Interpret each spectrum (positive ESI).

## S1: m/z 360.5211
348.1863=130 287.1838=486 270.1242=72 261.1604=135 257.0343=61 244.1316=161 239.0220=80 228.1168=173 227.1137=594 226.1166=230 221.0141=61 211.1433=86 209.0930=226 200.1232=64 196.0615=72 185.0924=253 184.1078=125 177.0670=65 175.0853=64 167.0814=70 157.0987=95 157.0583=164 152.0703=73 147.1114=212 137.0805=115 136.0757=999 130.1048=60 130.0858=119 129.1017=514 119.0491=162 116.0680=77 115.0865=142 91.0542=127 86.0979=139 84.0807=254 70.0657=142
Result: Low-mass fragments fit 152.0703 C8H10NO2+, 136.0757 C8H10NO+, 115.0865 C5H11N2O+, 91.0542 C7H7+, 84.0807 C5H10N+, 70.0657 C4H8N+. Often a marker: 136.0757 (tyrosine immonium), 84.0807 (lysine or pipecolate immonium); isomers are possible. No confident formula. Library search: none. Eluted at 2.0 min.

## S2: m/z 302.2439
244.1735=146 243.1698=999(C12H23N2O3+ (C3H9N lost)) 215.1749=64(C11H23N2O2+ (C4H9NO lost)) 199.1436=107(C10H19N2O2+) 197.1651=71(C11H21N2O+) 186.0859=42 185.0932=48 184.0970=86 156.1014=49(C8H14NO2+) 140.1060=41 84.0804=55(C5H10N+)
Result: Tentative composition C15H32N3O3+. Eluted at 0.2 min.

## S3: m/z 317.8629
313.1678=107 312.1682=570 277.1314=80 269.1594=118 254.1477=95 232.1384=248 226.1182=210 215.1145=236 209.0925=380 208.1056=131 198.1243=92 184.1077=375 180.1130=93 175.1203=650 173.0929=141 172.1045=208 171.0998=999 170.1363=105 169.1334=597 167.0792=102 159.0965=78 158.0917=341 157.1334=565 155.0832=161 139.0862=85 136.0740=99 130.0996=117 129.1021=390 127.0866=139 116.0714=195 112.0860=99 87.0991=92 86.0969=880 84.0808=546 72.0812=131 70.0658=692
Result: Low-mass fragments fit 86.0969 C5H12N+, 84.0808 C5H10N+, 72.0812 C4H10N+. Often a marker: 86.0969 (leucine or isoleucine immonium), 84.0808 (lysine or pipecolate immonium); isomers are possible. No confident formula. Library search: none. Eluted at 2.5 min.

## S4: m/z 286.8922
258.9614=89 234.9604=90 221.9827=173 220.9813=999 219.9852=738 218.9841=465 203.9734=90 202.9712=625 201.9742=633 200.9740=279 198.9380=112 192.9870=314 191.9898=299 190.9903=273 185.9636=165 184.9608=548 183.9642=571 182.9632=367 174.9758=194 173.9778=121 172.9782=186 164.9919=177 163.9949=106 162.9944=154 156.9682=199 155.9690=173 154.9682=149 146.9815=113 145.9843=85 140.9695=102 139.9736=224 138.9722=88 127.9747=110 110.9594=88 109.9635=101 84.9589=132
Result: Reads as inorganic or metal-containing ion. Eluted at 0.2 min.

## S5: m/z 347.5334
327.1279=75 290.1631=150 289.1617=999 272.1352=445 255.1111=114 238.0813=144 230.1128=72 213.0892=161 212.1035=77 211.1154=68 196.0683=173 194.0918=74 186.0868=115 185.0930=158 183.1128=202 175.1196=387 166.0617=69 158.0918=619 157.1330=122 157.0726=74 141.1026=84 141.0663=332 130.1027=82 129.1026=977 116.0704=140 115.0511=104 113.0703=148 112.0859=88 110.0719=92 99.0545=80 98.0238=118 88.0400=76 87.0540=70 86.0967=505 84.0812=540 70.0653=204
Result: Low-mass fragments fit 141.1026 C7H13N2O+, 141.0663 C6H9N2O2+, 129.1026 C6H13N2O+, 116.0704 C5H10NO2+, 98.0238 C4H4NO2+, 86.0967 C5H12N+, 84.0812 C5H10N+, 70.0653 C4H8N+. Often a marker: 86.0967 (leucine or isoleucine immonium), 84.0812 (lysine or pipecolate immonium), 70.0653 (proline immonium); isomers are possible. No confident formula. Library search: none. Eluted at 2.6 min.

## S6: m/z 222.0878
198.9676=82 190.0602=77 149.0241=51(C8H5O3+ (C2H7N3 lost)) 135.0643=83 134.0601=999(C8H8NO+ (C2H4N2O2 lost)) 122.0578=59 120.0815=357(C8H10N+) 118.9412=50 111.0423=63 105.0687=114
Result: Tentative composition C10H12N3O3+. Eluted at 1.1 min.

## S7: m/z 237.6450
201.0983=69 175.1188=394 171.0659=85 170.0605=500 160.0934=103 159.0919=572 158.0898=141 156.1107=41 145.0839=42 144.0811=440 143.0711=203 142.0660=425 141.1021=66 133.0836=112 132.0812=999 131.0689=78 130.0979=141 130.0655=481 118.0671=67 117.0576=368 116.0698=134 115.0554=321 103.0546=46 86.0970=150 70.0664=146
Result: No confident formula. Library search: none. Eluted at 2.7 min.

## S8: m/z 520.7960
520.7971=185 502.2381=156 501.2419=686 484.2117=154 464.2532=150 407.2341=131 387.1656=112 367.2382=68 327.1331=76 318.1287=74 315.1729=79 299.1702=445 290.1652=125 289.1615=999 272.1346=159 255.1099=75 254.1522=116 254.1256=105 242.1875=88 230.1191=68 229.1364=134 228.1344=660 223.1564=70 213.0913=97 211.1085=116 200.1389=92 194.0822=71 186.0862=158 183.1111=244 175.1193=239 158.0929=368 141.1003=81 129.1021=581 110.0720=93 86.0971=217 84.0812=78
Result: Low-mass fragments fit 158.0929 C6H12N3O2+, 129.1021 C6H13N2O+, 84.0812 C5H10N+. No confident formula. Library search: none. Eluted at 2.6 min.

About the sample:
Organism or sample type: Acinonyx jubatus
Instrument: maXis
Study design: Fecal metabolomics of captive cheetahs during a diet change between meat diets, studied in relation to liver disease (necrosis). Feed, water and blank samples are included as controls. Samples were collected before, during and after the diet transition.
Sample metadata: time: DAY 102; material: feces; method: C18 positive ESI maXis; health: healthy
Study: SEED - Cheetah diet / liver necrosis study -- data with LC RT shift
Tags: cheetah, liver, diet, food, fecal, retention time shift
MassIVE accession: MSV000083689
